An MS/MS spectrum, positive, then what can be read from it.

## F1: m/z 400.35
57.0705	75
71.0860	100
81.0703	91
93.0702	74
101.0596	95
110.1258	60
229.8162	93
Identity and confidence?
Best ion formula, uncertain: C24H47O4+. The selected precursor is its M+1 isotope peak. (p = 0.72). RT = 0.8 min

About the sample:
Organism or sample type: Euphorbiaceae
MS platform: Q-Exactive Plus
Preparation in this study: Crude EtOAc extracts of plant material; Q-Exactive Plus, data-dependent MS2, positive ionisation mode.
Method: Q-Exactive Plus, ddMS2, positive mode
Setting: New Caledonia
Material: plant crude extract
Extract: ethyl acetate
Project: New Caledonian Euphorbiaceae part1
